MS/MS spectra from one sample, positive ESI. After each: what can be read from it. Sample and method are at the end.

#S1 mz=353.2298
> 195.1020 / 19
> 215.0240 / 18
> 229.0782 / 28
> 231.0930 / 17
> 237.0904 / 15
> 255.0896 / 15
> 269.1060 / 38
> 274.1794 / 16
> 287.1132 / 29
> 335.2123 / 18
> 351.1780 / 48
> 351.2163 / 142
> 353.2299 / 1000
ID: Tentative composition C18H34NaO5+. RT = 280 s

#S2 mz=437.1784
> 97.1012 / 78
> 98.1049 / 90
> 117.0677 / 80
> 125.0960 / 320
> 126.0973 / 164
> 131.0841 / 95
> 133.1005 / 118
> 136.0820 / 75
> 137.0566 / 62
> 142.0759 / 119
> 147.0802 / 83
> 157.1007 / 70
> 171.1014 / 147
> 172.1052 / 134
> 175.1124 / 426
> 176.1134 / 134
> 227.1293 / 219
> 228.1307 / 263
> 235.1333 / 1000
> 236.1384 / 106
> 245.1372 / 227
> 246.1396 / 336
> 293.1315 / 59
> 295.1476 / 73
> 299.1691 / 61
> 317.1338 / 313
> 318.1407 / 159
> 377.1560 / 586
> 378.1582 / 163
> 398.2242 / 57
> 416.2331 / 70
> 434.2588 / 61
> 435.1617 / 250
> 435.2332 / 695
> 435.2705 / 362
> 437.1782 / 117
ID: Ion C20H30NaO9+, likely [M+Na]+ of C20H30O9; structure open. Likely class: Carboxylic acids and derivatives. This scan alone may not settle the call. RT = 287 s.
Possible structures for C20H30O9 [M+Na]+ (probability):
- 9% C=C(CCOC(C)=O)CC1CC(OC(C)=O)C(OC(C)=O)C(CCOC(C)=O)O1
- 7% CC(=O)OC(C)CC(CC(CC1CC2CC(CC(=O)O2)O1)OC(C)=O)OC(C)=O (in silico)
- 4% CC(=O)OC(C)CC(CC(CC1CC(OC(C)=O)C=CO1)OC(C)=O)OC(C)=O (in silico)
- 3% C=CC(CC(COC(C)=O)OC(C)=O)OC(C=C)CC(COC(C)=O)OC(C)=O
- 77% something else
Fragment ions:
- m/z 97.1012 C7H13+
- m/z 125.0960 C8H13O+
- m/z 133.1005 C10H13+
- m/z 137.0566 C6H10NaO2+
- m/z 147.0802 C10H11O+
- m/z 157.1007 C12H13+
- m/z 171.1014 C9H15O3+
- m/z 175.1124 C12H15O+
- m/z 227.1293 C12H19O4+
- m/z 235.1333 C14H19O3+
- m/z 293.1315 C14H22NaO5+
- m/z 295.1476 C14H24NaO5+
- m/z 299.1691 C12H27O8+
- m/z 377.1560 C18H26NaO7+ (C2H4O2 lost)
- m/z 437.1782 C20H30NaO9+ precursor

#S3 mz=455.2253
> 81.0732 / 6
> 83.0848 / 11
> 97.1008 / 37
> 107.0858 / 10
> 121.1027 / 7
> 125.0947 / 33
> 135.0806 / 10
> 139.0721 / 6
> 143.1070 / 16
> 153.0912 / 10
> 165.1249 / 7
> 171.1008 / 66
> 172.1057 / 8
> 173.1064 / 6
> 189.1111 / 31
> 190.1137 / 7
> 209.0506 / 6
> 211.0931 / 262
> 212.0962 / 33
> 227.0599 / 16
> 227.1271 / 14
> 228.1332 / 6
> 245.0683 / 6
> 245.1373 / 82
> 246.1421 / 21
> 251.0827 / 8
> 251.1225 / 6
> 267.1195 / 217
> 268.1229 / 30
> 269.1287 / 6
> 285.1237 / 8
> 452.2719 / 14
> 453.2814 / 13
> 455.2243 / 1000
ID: Tentative composition C21H36NaO9+. RT = 287 s.
Fragment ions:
- m/z 83.0848 C6H11+
- m/z 97.1008 C7H13+
- m/z 143.1070 C8H15O2+
- m/z 171.1008 C9H15O3+
- m/z 189.1111 C9H17O4+
- m/z 211.0931 C9H16NaO4+
- m/z 455.2243 C21H36NaO9+ precursor

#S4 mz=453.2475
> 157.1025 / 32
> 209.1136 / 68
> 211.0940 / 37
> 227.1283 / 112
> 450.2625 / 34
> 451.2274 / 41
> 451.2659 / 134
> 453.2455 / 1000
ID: Tentative composition C23H34N4NaO4+. This ion alone may not settle the call. RT = 316 s.
Fragment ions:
- m/z 157.1025 C12H13+
- m/z 209.1136 C10H18NaO3+
- m/z 453.2455 C23H34N4NaO4+ precursor

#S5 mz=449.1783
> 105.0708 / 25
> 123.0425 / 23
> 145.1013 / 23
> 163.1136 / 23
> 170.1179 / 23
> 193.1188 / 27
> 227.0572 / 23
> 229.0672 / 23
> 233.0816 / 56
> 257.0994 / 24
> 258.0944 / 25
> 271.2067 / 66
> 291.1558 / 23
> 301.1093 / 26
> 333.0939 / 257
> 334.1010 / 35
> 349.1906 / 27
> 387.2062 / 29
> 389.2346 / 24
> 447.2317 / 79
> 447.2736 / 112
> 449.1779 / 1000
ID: Tentative composition C21H30NaO9+. This scan alone may not settle the call. RT = 303 s.
Fragment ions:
- m/z 105.0708 C8H9+
- m/z 145.1013 C11H13+
- m/z 193.1188 C10H18NaO2+
- m/z 233.0816 C13H13O4+
- m/z 333.0939 C15H18NaO7+
- m/z 449.1779 C21H30NaO9+ precursor

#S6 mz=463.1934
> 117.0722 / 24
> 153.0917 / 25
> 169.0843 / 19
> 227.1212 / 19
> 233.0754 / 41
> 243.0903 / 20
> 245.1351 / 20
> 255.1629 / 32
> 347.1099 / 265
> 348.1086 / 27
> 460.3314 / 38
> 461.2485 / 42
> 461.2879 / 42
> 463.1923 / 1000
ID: Tentative composition C22H32NaO9+. This scan alone may not settle the call. RT = 320 s.
Fragment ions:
- m/z 153.0917 C9H13O2+
- m/z 233.0754 C11H14NaO4+
- m/z 347.1099 C16H20NaO7+
- m/z 463.1923 C22H32NaO9+ precursor

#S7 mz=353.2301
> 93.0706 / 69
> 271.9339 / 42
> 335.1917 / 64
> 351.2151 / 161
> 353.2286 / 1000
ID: Tentative composition C18H34NaO5+. This scan alone may not settle the call. RT = 306 s

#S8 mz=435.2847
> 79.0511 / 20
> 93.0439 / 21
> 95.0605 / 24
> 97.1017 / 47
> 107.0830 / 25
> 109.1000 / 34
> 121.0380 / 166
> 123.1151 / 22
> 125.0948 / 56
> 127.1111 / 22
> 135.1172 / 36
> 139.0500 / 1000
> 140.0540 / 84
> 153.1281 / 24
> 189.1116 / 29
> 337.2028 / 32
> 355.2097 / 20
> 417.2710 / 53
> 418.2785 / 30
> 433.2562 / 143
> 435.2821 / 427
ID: Ion C24H39N2O5+, likely [M+H]+ of C24H38N2O5; structure open. RT = 318 s.
Fragment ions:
- m/z 97.1017 C7H13+
- m/z 121.0380 C6H5N2O+
- m/z 125.0948 C8H13O+
- m/z 139.0500 C6H7N2O2+
- m/z 417.2710 C24H37N2O4+ (H2O lost)
- m/z 435.2821 C24H39N2O5+ precursor

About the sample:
Organism or sample type: Homo sapiens
Acquired on: maXis
Clinical group: pregnant
Method: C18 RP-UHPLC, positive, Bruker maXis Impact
Material: rectal swab
Treatment: before probiotic supplement
Project: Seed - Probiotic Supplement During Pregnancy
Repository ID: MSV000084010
